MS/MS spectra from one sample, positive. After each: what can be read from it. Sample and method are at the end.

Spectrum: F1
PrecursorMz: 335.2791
m=85.100;h=217 (C6H13+)
m=86.101;h=46
m=89.058;h=999
m=90.063;h=21
m=95.083;h=20
m=107.069;h=67 (C4H11O3+)
m=108.076;h=21
m=133.085;h=537
m=134.091;h=72
m=135.118;h=21
m=141.158;h=60
m=151.095;h=80 (C6H15O4+ loss of C12H24O)
m=177.112;h=106
m=195.123;h=995 (C8H19O5+ loss of C10H20)
m=196.125;h=67
m=277.214;h=22
ID: Best ion formula, uncertain: C18H39O5+. This scan alone may not settle the call. Confidence 0.76. Retention time: 4.7 min.
Candidates for C18H38O5 [M+H]+, with the chance of each: 2-[2-[2-(2-decoxyethoxy)ethoxy]ethoxy]ethanol, CCCCCCCCCCOCCOCCOCCOCCO (0.10); other (0.90)

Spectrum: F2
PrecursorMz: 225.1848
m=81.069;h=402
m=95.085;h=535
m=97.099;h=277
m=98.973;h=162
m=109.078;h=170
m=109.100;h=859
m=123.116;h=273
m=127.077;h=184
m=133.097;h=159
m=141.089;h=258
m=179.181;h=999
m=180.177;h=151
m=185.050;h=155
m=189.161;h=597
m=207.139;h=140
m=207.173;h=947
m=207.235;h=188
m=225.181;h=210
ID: Ion formula C14H25O2+; adduct and structure open. Another ion of the same compound would help confirm this. Retention time: 4.4 min.

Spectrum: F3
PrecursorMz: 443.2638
m=79.053;h=146
m=91.054;h=178 (C7H7+)
m=93.069;h=127 (C7H9+)
m=95.085;h=194 (C7H11+)
m=105.069;h=109 (C8H9+)
m=107.084;h=171
m=109.098;h=226
m=119.084;h=380 (C9H11+)
m=121.100;h=393 (C9H13+)
m=133.100;h=288 (C10H13+)
m=135.117;h=126 (C10H15+)
m=145.100;h=129 (C11H13+)
m=147.116;h=285 (C11H15+)
m=149.129;h=184
m=175.148;h=115 (C13H19+)
m=203.179;h=999 (C15H23+)
m=263.210;h=161
m=441.238;h=126
ID: Best ion formula, uncertain: C23H39O8+. Confidence 0.56. Retention time: 4.6 min.
Candidates for C23H38O8 [M+H]+, with the chance of each: Cochliobolin E, CC(=O)OCC1C2C(COC3OC(CO)C(O)C(O)C3O)=C(C)C1(C)CCC2C(C)C (0.11); other (0.89)

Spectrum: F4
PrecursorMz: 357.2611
m=79.054;h=20 (C6H7+)
m=81.070;h=10 (C6H9+)
m=83.085;h=7 (C6H11+)
m=93.067;h=24
m=95.085;h=23 (C7H11+)
m=107.084;h=30
m=109.100;h=7 (C8H13+)
m=121.102;h=64 (C9H13+)
m=122.104;h=11
m=135.114;h=8
m=149.133;h=24
m=177.138;h=6
m=177.164;h=129 (C13H21+ loss of C5H17NaO5)
m=178.166;h=21
m=298.212;h=8
m=355.244;h=9
m=355.281;h=7
m=357.262;h=999 (precursor)
ID: Tentatively 2-[2-[2-(2-decoxyethoxy)ethoxy]ethoxy]ethanol, CCCCCCCCCCOCCOCCOCCOCCO or a related isomer (C18H38O5, [M+Na]+). Likely class: Organooxygen compounds. Another ion of the same compound would help confirm this. Confidence 0.51. Retention time: 4.7 min.

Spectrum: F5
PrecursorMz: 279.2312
m=81.070;h=349 (C6H9+ loss of C12H22O2)
m=85.062;h=115
m=95.085;h=580 (C7H11+ loss of C11H20O2)
m=107.083;h=62
m=109.101;h=374 (C8H13+ loss of C10H18O2)
m=119.082;h=71
m=121.101;h=116 (C9H13+ loss of C9H18O2)
m=123.080;h=68 (C8H11O+ loss of C10H20O)
m=123.116;h=140 (C9H15+ loss of C9H16O2)
m=135.117;h=93 (C10H15+ loss of C8H16O2)
m=147.117;h=98
m=149.097;h=87
m=151.150;h=91
m=153.095;h=81
m=243.213;h=122
m=261.214;h=80
m=277.215;h=72
m=279.231;h=999 (precursor)
ID: Ion formula C18H31O2+; adduct and structure open. Likely class: Fatty Acyls. This scan alone may not settle the call. Confidence 0.98. Retention time: 4.6 min.

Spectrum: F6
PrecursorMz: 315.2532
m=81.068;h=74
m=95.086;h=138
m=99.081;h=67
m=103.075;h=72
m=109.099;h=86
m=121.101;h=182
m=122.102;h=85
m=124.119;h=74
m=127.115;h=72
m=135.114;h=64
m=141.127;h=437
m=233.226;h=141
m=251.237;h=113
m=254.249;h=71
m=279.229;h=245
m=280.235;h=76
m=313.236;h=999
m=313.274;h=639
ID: Ion formula C18H35O4+; adduct and structure open. Retention time: 4.7 min.

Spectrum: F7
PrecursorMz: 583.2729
m=107.085;h=19 (C8H11+)
m=117.068;h=43
m=119.084;h=29
m=131.085;h=30 (C10H11+)
m=133.101;h=20 (C10H13+)
m=145.101;h=83 (C11H13+)
m=147.117;h=20 (C11H15+)
m=159.118;h=36
m=173.133;h=37 (C13H17+)
m=201.163;h=138 (C15H21+)
m=202.165;h=23
m=339.252;h=21 (C20H35O4+)
m=343.189;h=34
m=403.208;h=36 (C21H32NaO6+ loss of C6H12O6)
m=523.248;h=106 (C25H40NaO10+ loss of C2H4O2)
m=524.257;h=31
m=581.295;h=70
m=583.273;h=999 (precursor)
ID: Best ion formula, uncertain: C27H44NaO12+. Another ion of the same compound would help confirm this. Confidence 0.63. Retention time: 4.4 min.

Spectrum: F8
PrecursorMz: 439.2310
m=79.053;h=51 (C6H7+)
m=81.069;h=35 (C6H9+)
m=95.046;h=29 (C4H8NaO+)
m=95.084;h=58
m=97.101;h=33 (C7H13+)
m=109.098;h=29
m=121.098;h=29
m=147.115;h=42
m=157.065;h=30
m=177.163;h=58 (C13H21+)
m=199.162;h=30
m=223.169;h=29 (C14H23O2+)
m=319.186;h=82 (C17H28NaO4+ loss of C4H8O4)
m=377.233;h=54
m=379.211;h=228 (C21H31O6+ loss of H5NaO2)
m=380.217;h=29
m=437.249;h=275
m=439.230;h=999 (precursor)
ID: Best ion formula, uncertain: C21H36NaO8+. This scan alone may not settle the call. Confidence 0.80. Retention time: 4.6 min.

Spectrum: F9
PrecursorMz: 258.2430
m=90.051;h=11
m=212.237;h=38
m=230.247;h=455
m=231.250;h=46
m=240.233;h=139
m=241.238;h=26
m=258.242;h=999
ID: Mass differences fit H2O to 240.233, CO to 230.247. Retention time: 4.8 min.

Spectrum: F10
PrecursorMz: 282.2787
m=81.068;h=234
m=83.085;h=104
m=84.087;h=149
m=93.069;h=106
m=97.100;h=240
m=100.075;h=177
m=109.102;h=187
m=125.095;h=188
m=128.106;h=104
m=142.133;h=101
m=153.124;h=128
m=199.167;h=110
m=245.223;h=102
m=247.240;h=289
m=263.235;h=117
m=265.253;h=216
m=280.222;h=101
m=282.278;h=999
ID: Ion formula C18H36NO+; adduct and structure open. Retention time: 4.9 min.

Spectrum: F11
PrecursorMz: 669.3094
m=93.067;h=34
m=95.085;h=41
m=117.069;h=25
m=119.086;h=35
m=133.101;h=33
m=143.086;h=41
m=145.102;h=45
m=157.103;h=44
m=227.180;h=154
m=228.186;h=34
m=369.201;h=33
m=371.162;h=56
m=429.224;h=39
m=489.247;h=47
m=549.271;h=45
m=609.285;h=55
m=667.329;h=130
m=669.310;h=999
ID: Best ion formula, uncertain: C37H49O9S+. Retention time: 4.6 min.

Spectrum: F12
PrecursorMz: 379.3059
m=85.100;h=318 (C6H13+)
m=89.059;h=983 (C4H9O2+)
m=93.071;h=62
m=107.070;h=126 (C4H11O3+)
m=133.085;h=900 (C6H13O3+)
m=134.090;h=70
m=141.160;h=77
m=147.119;h=40
m=151.096;h=212 (C6H15O4+)
m=155.090;h=43
m=177.115;h=137
m=178.113;h=56
m=195.120;h=64
m=227.215;h=40
m=239.149;h=999 (C10H23O6+ loss of C10H20)
m=240.154;h=187
m=259.173;h=40
m=339.151;h=40
ID: C20H43O6+; most likely C20H42O6 as [M+H]+. No structure assigned. This scan alone may not settle the call. Confidence 0.76. Retention time: 4.7 min.
Candidates for C20H42O6 [M+H]+, with the chance of each: 2-[2-[2-[2-(2-decoxyethoxy)ethoxy]ethoxy]ethoxy]ethanol, CCCCCCCCCCOCCOCCOCCOCCOCCO (0.28); CCCCCCC(C)CCOCCOCCOCCOCCOCCO (0.05); CCCC(C)CCCCCOCCOCCOCCOCCOCCO (0.04); CCCCCCCC(C)COCCOCCOCCOCCOCCO (0.04); CC(C)CCCCCCCOCCOCCOCCOCCOCCO (0.03); other (0.56)

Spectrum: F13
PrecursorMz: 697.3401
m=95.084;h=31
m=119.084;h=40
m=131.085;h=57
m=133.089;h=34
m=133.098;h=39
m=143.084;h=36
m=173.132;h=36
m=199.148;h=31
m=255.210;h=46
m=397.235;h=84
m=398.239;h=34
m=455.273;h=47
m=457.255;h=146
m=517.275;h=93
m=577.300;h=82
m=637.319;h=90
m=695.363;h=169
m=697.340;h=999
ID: Mass differences fit C2H4O2 to 637.319, C6H12O6 to 517.275. Low-mass fragments fit 173.132 C13H17+, 143.084 C11H11+, 131.085 C10H11+. Retention time: 5.0 min.

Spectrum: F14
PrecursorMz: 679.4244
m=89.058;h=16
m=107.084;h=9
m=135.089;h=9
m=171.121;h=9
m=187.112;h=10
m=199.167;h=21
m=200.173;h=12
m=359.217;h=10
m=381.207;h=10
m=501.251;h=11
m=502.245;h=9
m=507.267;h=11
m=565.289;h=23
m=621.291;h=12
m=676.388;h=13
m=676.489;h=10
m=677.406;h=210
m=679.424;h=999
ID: Ion formula C32H64NaO13+; adduct and structure open. Another ion of the same compound would help confirm this. Retention time: 4.5 min.

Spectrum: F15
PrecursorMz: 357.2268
m=79.053;h=263
m=81.069;h=540 (C6H9+)
m=83.086;h=198 (C6H11+)
m=93.068;h=308
m=95.085;h=634 (C7H11+)
m=96.087;h=175
m=107.085;h=622 (C8H11+)
m=109.097;h=153
m=121.101;h=999 (C9H13+)
m=135.114;h=296
m=149.130;h=237
m=177.163;h=852 (C13H21+ loss of C6H12O6)
m=178.166;h=244
m=195.175;h=142
m=217.193;h=201 (C16H25+ loss of C3H8O6)
m=237.182;h=320
m=297.203;h=157
m=355.248;h=205
ID: C19H33O6+; most likely C19H32O6 as [M+H]+. No structure assigned. This scan alone may not settle the call. Confidence 0.76. Retention time: 4.6 min.
Candidates, with the chance of each: 5,7-Megastigmadien-9-ol glucoside, CC1=C(C=CC(C)OC2OC(CO)C(O)C(O)C2O)C(C)(C)CCC1 as [M+H]+ (0.13); Tsangane L 3-glucoside, CC1=C(CCC(C)O)C(C)(C)CC(OC2OC(CO)C(O)C(O)C2O)C1 as [M+H-H2O]+ (0.05); other (0.82)

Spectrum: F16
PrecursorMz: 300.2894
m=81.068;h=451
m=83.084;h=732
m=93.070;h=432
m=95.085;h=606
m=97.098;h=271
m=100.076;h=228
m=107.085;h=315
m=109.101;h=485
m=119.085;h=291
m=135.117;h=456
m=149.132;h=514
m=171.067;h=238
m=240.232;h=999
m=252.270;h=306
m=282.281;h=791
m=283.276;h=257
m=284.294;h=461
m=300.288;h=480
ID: Ion formula C18H38NO2+; adduct and structure open. Retention time: 4.9 min.

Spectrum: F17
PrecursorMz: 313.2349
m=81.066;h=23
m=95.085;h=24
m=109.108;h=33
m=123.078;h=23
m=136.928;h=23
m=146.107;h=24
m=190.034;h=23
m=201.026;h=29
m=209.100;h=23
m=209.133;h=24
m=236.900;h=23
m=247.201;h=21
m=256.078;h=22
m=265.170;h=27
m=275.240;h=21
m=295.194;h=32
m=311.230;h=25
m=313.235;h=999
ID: Ion formula C16H34NaO4+; adduct and structure open. Another ion of the same compound would help confirm this. Retention time: 4.7 min.

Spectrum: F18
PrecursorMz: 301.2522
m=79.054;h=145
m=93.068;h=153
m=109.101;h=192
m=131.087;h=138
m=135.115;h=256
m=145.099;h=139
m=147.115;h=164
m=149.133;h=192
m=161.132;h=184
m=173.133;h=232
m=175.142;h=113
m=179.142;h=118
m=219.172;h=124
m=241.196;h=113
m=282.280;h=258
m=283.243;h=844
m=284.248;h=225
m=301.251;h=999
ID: Best ion formula, uncertain: C21H33O+. Retention time: 4.6 min.

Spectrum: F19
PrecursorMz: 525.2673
m=81.068;h=22
m=91.053;h=20 (C7H7+)
m=95.086;h=32 (C7H11+)
m=105.070;h=28 (C8H9+)
m=107.085;h=20 (C8H11+)
m=119.084;h=45 (C9H11+)
m=121.101;h=24 (C9H13+)
m=133.101;h=28 (C10H13+)
m=147.117;h=45
m=161.130;h=20
m=203.180;h=36
m=345.204;h=25
m=405.225;h=33 (C23H33O6+ loss of C2H9NaO4)
m=463.266;h=31 (C24H40NaO7+ loss of CH2O3)
m=465.246;h=116
m=466.250;h=28
m=523.290;h=105
m=525.266;h=999 (precursor)
ID: C25H42NaO10+; most likely C25H42O10 as [M+Na]+. No structure assigned. Another ion of the same compound would help confirm this. Confidence 0.77. Retention time: 4.7 min.

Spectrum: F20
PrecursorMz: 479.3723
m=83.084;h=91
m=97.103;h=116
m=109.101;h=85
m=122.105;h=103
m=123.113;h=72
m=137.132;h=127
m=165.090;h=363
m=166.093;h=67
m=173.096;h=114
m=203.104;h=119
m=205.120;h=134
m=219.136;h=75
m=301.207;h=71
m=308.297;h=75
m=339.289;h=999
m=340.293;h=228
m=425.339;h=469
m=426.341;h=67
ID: Best ion formula, uncertain: C29H51O5+. Retention time: 4.9 min.

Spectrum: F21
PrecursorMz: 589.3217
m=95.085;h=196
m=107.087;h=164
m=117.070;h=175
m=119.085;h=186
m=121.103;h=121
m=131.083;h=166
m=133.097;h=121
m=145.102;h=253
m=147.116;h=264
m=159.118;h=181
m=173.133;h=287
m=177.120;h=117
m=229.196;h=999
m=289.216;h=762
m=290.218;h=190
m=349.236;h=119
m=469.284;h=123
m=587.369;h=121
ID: Low-mass fragments fit 147.116 C11H15+, 133.097 C5H13N2O2+, 119.085 C9H11+, 117.070 C9H9+, 95.085 C7H11+. Retention time: 4.9 min.

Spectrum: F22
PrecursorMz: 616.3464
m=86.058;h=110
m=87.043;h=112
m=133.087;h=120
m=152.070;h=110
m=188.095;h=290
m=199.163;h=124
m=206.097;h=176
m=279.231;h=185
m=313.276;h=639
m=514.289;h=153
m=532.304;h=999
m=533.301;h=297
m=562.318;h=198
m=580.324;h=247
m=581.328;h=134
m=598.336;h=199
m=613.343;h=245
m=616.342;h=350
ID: Ion formula C27H55NO12P+; adduct and structure open. This scan alone may not settle the call. Retention time: 4.6 min.

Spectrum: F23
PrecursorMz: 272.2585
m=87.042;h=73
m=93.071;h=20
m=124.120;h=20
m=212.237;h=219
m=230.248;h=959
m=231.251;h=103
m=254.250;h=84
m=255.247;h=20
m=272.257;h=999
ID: Ion formula C16H34NO2+; adduct and structure open. This scan alone may not settle the call. Retention time: 5.0 min.

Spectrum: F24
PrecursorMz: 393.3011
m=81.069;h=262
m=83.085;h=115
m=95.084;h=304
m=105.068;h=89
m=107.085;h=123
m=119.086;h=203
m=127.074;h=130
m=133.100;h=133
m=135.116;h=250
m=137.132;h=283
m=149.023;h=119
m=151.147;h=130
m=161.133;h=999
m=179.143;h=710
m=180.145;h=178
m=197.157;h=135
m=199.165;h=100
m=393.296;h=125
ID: Low-mass fragments fit 151.147 C11H19+, 137.132 C10H17+, 133.100 C10H13+, 107.085 C8H11+, 83.085 C6H11+. Retention time: 4.6 min.

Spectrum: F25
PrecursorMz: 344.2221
m=81.067;h=195
m=86.058;h=71
m=95.083;h=190
m=105.032;h=130
m=120.080;h=999 (C8H10N+)
m=121.082;h=97
m=161.130;h=74
m=166.086;h=701 (C9H12NO2+ loss of C12H18O)
m=167.086;h=125 (C13H11+ loss of C8H19NO3)
m=250.256;h=129
m=280.259;h=104
m=298.212;h=261
m=298.273;h=172
m=299.274;h=118
m=327.194;h=96 (C21H27O3+ loss of NH3)
m=342.246;h=108
m=342.296;h=134
m=344.223;h=143 (precursor)
ID: C21H30NO3+; most likely C21H29NO3 as [M+H]+. No structure assigned. Likely class: Carboxylic acids and derivatives. Confidence 0.85. Retention time: 4.9 min.

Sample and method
Organism: Homo sapiens
Instrument: maXis
Study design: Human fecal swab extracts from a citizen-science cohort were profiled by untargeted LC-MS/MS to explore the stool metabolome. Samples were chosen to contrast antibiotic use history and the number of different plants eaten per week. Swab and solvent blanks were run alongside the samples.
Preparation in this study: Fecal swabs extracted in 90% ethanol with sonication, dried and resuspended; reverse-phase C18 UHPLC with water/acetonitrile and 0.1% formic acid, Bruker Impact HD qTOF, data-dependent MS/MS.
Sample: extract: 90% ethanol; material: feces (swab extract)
Data set: AMG 500 09202016
Repository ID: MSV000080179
